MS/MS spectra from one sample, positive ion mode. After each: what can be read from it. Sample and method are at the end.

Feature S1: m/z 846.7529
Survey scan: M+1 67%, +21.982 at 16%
88.1118 (100), 280.2637 (15, C18H34NO+), 102.1275 (11), 92.0115 (9), 241.2023 (5), 69.0698 (4, C5H9+), 355.1354 (4), 71.0855 (4), 156.9353 (3), 80.9986 (3), 115.9651 (3), 74.9675 (3), 87.9943 (3)
What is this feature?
Ion formula probably C53H100NO6+. Retention time: 23.2 min. Energy setting: 30.

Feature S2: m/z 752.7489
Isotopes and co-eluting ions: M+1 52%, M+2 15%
472.4364 (100, C28H58NO4+), 481.4951 (81, C32H65O2+), 556.5322 (66), 81.0697 (36, C6H9+), 95.0851 (35, C7H11+), 121.1009 (23, C9H13+), 69.0698 (21, C5H9+), 109.1008 (20, C8H13+), 135.1166 (20, C10H15+), 83.0857 (19, C6H11+), 528.5019 (19), 500.4688 (18), 67.0541 (18, C5H7+), 97.1013 (16, C7H13+), 237.2210 (15, C16H29O+), 144.1757 (14), 509.5303 (14), 57.0698 (13, C4H9+)
What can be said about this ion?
Ion formula probably C48H98NO4+. Retention time: 23.2 min. Energy setting: 30.

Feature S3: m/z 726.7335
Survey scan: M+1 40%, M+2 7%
446.4205 (100, C26H56NO4+), 530.5143 (41, C32H68NO4+), 57.0700 (39, C4H9+), 92.0095 (29), 95.0852 (25, C7H11+), 481.4952 (23, C32H65O2+), 565.5934 (23), 81.0697 (22, C6H9+), 60.0808 (19), 127.1122 (16, C8H15O+), 71.0854 (16, C5H11+), 453.4630 (15), 109.1005 (15, C8H13+), 144.1763 (11), 474.4532 (11), 67.0541 (11, C5H7+), 665.4866 (10), 83.0852 (10, C6H11+)
What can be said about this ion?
Ion formula probably C46H96NO4+. Retention time: 23.3 min. Energy setting: 30.

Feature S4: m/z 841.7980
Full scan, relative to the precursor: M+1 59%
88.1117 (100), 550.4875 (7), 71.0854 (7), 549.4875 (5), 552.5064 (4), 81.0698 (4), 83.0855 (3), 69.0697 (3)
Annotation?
Fragments with one fitting formula: 88.1117 C5H14N+, 71.0854 C5H11+. No confident formula. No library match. Retention time: 23.3 min. Energy setting: 30.

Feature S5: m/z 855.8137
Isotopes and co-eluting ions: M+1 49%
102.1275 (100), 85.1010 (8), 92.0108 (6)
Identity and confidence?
Fragments with one fitting formula: 102.1275 C6H16N+, 85.1010 C6H13+. No confident formula. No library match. Retention time: 23.3 min. Energy setting: 30.

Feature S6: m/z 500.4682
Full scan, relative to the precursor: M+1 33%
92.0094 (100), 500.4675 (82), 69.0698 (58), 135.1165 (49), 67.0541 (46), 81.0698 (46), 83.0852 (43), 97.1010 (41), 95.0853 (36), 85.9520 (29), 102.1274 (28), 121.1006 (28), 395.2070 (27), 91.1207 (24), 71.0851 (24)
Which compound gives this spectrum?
Fragments with one fitting formula: 135.1165 C10H15+, 121.1006 C9H13+, 102.1274 C6H16N+, 97.1010 C7H13+, 95.0853 C7H11+, 83.0852 C6H11+, 81.0698 C6H9+, 71.0851 C5H11+, 69.0698 C5H9+, 67.0541 C5H7+. No confident formula. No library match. Retention time: 23.4 min. Energy setting: 30.

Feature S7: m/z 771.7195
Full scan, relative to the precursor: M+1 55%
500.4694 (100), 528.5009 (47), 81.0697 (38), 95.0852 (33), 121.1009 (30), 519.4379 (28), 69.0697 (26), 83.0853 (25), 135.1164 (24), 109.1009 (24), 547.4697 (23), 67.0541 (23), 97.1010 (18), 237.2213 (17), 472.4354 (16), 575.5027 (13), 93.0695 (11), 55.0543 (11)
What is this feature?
Fragments with one fitting formula: 135.1164 C10H15+, 121.1009 C9H13+, 109.1009 C8H13+, 97.1010 C7H13+, 95.0852 C7H11+, 93.0695 C7H9+, 83.0853 C6H11+, 81.0697 C6H9+, 69.0697 C5H9+, 67.0541 C5H7+, 55.0543 C4H7+. No confident formula. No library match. Retention time: 23.4 min. Energy setting: 30.

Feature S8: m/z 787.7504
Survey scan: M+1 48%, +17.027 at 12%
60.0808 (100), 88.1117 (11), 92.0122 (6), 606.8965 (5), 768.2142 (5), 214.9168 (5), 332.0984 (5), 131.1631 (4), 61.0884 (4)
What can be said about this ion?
Fragments with one fitting formula: 88.1117 C5H14N+, 60.0808 C3H10N+. No confident formula. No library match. Retention time: 23.4 min. Energy setting: 30.

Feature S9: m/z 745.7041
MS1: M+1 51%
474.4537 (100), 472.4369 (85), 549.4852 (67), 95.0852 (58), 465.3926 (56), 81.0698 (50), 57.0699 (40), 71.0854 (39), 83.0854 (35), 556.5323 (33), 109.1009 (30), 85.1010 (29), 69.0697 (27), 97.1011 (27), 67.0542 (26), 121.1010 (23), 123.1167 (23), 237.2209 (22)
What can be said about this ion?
Fragments with one fitting formula: 123.1167 C9H15+, 121.1010 C9H13+, 109.1009 C8H13+, 97.1011 C7H13+, 95.0852 C7H11+, 85.1010 C6H13+, 83.0854 C6H11+, 81.0698 C6H9+, 71.0854 C5H11+, 69.0697 C5H9+, 67.0542 C5H7+, 57.0699 C4H9+. No confident formula. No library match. Retention time: 23.4 min. Energy setting: 30.

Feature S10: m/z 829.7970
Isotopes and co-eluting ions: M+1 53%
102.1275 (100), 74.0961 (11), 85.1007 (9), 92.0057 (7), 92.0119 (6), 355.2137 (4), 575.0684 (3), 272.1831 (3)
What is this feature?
Fragments with one fitting formula: 102.1275 C6H16N+, 85.1007 C6H13+, 74.0961 C4H12N+. No confident formula. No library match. Retention time: 23.4 min. Energy setting: 30.

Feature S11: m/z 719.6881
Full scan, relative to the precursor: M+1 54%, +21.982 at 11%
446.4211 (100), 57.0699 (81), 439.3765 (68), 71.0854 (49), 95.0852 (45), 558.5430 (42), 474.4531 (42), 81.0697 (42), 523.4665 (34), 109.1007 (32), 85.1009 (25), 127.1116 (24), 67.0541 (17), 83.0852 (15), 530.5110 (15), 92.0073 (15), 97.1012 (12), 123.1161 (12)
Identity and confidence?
Fragments with one fitting formula: 127.1116 C8H15O+, 123.1161 C9H15+, 109.1007 C8H13+, 97.1012 C7H13+, 95.0852 C7H11+, 85.1009 C6H13+, 83.0852 C6H11+, 81.0697 C6H9+, 71.0854 C5H11+, 67.0541 C5H7+, 57.0699 C4H9+. No confident formula. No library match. Retention time: 23.5 min. Energy setting: 30.

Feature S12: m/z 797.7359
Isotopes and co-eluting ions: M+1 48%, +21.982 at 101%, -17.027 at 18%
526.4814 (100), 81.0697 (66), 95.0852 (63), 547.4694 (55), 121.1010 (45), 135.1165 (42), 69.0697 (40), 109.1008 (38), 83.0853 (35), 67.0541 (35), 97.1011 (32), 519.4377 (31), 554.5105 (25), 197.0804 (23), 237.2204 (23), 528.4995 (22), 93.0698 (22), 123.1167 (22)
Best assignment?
Fragments with one fitting formula: 135.1165 C10H15+, 123.1167 C9H15+, 121.1010 C9H13+, 109.1008 C8H13+, 97.1011 C7H13+, 95.0852 C7H11+, 93.0698 C7H9+, 83.0853 C6H11+, 81.0697 C6H9+, 69.0697 C5H9+, 67.0541 C5H7+. No confident formula. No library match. Retention time: 23.5 min. Energy setting: 30.

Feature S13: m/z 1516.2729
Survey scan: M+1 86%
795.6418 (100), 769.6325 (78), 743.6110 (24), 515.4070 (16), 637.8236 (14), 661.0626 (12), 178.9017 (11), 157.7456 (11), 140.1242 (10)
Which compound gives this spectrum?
Composition C94H172NaO12+; not identified further. This ion alone may not settle the call. Much of the strong signal is not assigned to this ion. Retention time: 23.5 min. Energy setting: 30.

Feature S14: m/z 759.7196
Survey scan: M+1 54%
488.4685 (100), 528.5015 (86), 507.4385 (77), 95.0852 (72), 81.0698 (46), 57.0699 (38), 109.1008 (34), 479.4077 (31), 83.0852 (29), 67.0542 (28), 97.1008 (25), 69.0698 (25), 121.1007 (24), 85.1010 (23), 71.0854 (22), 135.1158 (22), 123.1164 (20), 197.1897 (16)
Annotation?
Fragments with one fitting formula: 123.1164 C9H15+, 121.1007 C9H13+, 109.1008 C8H13+, 97.1008 C7H13+, 95.0852 C7H11+, 85.1010 C6H13+, 83.0852 C6H11+, 81.0698 C6H9+, 71.0854 C5H11+, 69.0698 C5H9+, 67.0542 C5H7+, 57.0699 C4H9+. No confident formula. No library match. Retention time: 23.6 min. Energy setting: 30.

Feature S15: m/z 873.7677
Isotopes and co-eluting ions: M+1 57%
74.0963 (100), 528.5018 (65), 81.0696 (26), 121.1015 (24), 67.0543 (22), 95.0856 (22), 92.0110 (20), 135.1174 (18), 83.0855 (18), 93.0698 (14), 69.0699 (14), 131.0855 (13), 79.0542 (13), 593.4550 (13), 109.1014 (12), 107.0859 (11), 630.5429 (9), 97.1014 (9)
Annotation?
Fragments with one fitting formula: 131.0855 C10H11+, 109.1014 C8H13+, 97.1014 C7H13+, 95.0856 C7H11+, 93.0698 C7H9+, 83.0855 C6H11+, 81.0696 C6H9+, 79.0542 C6H7+, 74.0963 C4H12N+, 69.0699 C5H9+, 67.0543 C5H7+. No confident formula. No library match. Retention time: 23.6 min. Energy setting: 30.

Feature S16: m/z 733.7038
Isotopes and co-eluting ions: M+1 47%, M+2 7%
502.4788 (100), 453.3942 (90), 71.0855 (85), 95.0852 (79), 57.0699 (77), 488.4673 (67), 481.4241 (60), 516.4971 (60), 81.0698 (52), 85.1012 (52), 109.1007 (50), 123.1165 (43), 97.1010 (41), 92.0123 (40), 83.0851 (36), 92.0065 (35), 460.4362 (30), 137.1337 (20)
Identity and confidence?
Fragments with one fitting formula: 123.1165 C9H15+, 109.1007 C8H13+, 97.1010 C7H13+, 95.0852 C7H11+, 85.1012 C6H13+, 83.0851 C6H11+, 81.0698 C6H9+, 71.0855 C5H11+, 57.0699 C4H9+. No confident formula. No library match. Retention time: 23.7 min. Energy setting: 30.

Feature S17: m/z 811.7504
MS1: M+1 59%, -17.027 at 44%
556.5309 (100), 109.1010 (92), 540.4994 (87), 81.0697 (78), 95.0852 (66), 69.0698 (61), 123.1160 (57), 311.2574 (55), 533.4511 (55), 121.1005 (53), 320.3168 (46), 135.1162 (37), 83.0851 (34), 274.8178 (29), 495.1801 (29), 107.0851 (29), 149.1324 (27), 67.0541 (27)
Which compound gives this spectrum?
Fragments with one fitting formula: 149.1324 C11H17+, 135.1162 C10H15+, 123.1160 C9H15+, 121.1005 C9H13+, 109.1010 C8H13+, 107.0851 C8H11+, 95.0852 C7H11+, 83.0851 C6H11+, 81.0697 C6H9+, 69.0698 C5H9+, 67.0541 C5H7+. No confident formula. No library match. Retention time: 23.7 min. Energy setting: 30.

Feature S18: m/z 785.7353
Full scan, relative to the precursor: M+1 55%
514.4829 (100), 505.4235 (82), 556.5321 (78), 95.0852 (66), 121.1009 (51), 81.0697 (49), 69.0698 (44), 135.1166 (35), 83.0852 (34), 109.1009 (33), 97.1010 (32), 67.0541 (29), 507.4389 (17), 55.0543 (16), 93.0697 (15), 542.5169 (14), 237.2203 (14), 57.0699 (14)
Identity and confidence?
Fragments with one fitting formula: 135.1166 C10H15+, 121.1009 C9H13+, 109.1009 C8H13+, 97.1010 C7H13+, 95.0852 C7H11+, 93.0697 C7H9+, 83.0852 C6H11+, 81.0697 C6H9+, 69.0698 C5H9+, 67.0541 C5H7+, 57.0699 C4H9+, 55.0543 C4H7+. No confident formula. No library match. Retention time: 23.7 min. Energy setting: 30.

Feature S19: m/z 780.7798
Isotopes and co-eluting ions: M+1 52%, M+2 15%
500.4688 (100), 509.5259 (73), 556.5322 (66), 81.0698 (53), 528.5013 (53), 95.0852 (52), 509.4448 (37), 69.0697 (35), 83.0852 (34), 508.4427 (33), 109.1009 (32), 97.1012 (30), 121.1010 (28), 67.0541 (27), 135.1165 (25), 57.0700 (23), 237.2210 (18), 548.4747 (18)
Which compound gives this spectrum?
Fragments with one fitting formula: 135.1165 C10H15+, 121.1010 C9H13+, 109.1009 C8H13+, 97.1012 C7H13+, 95.0852 C7H11+, 83.0852 C6H11+, 81.0698 C6H9+, 69.0697 C5H9+, 67.0541 C5H7+, 57.0700 C4H9+. No confident formula. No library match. Retention time: 23.8 min. Energy setting: 30.

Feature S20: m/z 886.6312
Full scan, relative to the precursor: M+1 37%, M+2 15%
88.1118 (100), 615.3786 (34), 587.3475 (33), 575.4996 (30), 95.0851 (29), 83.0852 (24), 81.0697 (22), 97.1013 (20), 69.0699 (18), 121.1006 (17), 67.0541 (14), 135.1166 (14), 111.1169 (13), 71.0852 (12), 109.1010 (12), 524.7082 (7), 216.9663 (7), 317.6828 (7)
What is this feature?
Fragments with one fitting formula: 135.1166 C10H15+, 121.1006 C9H13+, 111.1169 C8H15+, 109.1010 C8H13+, 97.1013 C7H13+, 95.0851 C7H11+, 88.1118 C5H14N+, 83.0852 C6H11+, 81.0697 C6H9+, 71.0852 C5H11+, 69.0699 C5H9+, 67.0541 C5H7+. No confident formula. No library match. Retention time: 23.8 min. Energy setting: 30.

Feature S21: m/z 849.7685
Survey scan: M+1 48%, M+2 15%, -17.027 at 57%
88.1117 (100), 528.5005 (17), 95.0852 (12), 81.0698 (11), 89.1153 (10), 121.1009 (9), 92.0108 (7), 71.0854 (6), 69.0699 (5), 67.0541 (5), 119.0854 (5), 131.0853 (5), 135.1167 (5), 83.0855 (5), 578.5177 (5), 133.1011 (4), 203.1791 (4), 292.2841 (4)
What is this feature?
Fragments with one fitting formula: 121.1009 C9H13+, 95.0852 C7H11+, 88.1117 C5H14N+, 81.0698 C6H9+, 71.0854 C5H11+, 69.0699 C5H9+, 67.0541 C5H7+. No confident formula. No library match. Retention time: 23.8 min. Energy setting: 30.

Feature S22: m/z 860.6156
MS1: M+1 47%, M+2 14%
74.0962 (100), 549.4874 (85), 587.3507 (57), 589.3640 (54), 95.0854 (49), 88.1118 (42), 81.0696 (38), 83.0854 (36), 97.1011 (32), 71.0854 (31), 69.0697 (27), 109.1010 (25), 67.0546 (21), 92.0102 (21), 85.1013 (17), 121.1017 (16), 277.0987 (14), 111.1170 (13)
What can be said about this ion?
Fragments with one fitting formula: 111.1170 C8H15+, 109.1010 C8H13+, 97.1011 C7H13+, 95.0854 C7H11+, 88.1118 C5H14N+, 85.1013 C6H13+, 83.0854 C6H11+, 81.0696 C6H9+, 74.0962 C4H12N+, 71.0854 C5H11+, 69.0697 C5H9+, 67.0546 C5H7+. No confident formula. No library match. Retention time: 23.9 min. Energy setting: 30.

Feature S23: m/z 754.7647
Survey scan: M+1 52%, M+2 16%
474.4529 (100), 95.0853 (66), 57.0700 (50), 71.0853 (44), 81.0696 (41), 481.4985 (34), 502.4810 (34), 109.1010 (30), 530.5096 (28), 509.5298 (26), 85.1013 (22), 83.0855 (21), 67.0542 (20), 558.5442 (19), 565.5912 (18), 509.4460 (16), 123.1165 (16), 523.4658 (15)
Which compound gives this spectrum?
Fragments with one fitting formula: 123.1165 C9H15+, 109.1010 C8H13+, 95.0853 C7H11+, 85.1013 C6H13+, 83.0855 C6H11+, 81.0696 C6H9+, 71.0853 C5H11+, 67.0542 C5H7+, 57.0700 C4H9+. No confident formula. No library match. Retention time: 23.9 min. Energy setting: 30.

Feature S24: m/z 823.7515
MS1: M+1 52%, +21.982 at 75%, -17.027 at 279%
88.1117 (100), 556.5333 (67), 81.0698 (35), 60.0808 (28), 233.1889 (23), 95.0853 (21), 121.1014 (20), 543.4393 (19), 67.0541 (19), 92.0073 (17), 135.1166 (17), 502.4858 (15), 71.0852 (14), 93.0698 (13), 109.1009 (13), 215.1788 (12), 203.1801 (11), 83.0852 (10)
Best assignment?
Fragments with one fitting formula: 135.1166 C10H15+, 121.1014 C9H13+, 109.1009 C8H13+, 95.0853 C7H11+, 93.0698 C7H9+, 88.1117 C5H14N+, 83.0852 C6H11+, 81.0698 C6H9+, 71.0852 C5H11+, 67.0541 C5H7+, 60.0808 C3H10N+. No confident formula. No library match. Retention time: 23.9 min. Energy setting: 30.

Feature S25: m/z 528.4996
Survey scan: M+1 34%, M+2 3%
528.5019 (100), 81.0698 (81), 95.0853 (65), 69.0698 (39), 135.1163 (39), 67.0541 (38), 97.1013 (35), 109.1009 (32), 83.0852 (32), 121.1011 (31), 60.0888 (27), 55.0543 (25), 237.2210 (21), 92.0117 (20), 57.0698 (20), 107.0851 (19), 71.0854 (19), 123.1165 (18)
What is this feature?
Formula candidates: C32H66NO4+ 0.50. Assuming C32H66NO4+: fragment formulas: 237.2210 C16H29O+, 135.1163 C10H15+, 123.1165 C9H15+, 121.1011 C9H13+, 109.1009 C8H13+, 107.0851 C8H11+, 97.1013 C7H13+, 95.0853 C7H11+, 83.0852 C6H11+, 81.0698 C6H9+, 71.0854 C5H11+, 69.0698 C5H9+, 67.0541 C5H7+, 57.0698 C4H9+, 55.0543 C4H7+. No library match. Retention time: 23.9 min. Energy setting: 30.

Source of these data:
Species: Mus musculus
Mass spectrometer: Thermo Q Exactive Orbitrap
Genotype: Bckdha knockout
Time: 96 h
Dose: 100 uM
Treatment: iso-FA 16:0[D7] tracer
Strain: 3T3-L1
Cobalamin: 500 nM
Material: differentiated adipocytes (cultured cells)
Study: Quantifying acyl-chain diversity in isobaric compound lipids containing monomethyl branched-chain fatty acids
